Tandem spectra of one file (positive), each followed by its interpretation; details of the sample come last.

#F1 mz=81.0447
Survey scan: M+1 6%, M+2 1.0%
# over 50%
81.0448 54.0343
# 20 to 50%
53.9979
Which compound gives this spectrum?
Ion C4H5N2+, likely [M+H]+ of C4H4N2; structure open. A better scan would help confirm this. (p = 0.90). tR 8.8 min. Energy setting: 53.
Peaks: 81.0448: precursor | 54.0343: C3H4N+
Candidates for C4H4N2 [M+H]+, with the chance of each: Pyrimidine, c1cncnc1, p=33% | Pyrazine, c1cnccn1, p=16% | Pyridazine, c1ccnnc1, p=10% | other, p=41%

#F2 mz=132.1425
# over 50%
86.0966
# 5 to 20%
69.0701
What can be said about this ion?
No annotation. The spectrum may be mixed. tR 8.8 min. Energy setting: 53.

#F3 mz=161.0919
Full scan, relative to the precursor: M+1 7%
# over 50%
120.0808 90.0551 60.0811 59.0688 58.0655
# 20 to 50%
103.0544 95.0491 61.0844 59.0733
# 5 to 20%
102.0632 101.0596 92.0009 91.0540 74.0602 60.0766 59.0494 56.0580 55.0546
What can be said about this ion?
Best ion formula, uncertain: C6H13N2O3+. tR 8.8 min. Energy setting: 53.

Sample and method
Organism or sample type: Mus musculus
Mass spectrometer: Thermo Q Exactive Orbitrap
Study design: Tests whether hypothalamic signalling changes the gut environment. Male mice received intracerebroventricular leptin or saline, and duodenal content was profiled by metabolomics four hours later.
Sample metadata: treatment: vehicle (saline); material: duodenum intestinal content; time: 4 h after injection; sample source: Intestinal content; chromatography: HILIC; Merck SeQuant ZIC-HILIC (150 x 2.1 mm, 5 µm)
Title: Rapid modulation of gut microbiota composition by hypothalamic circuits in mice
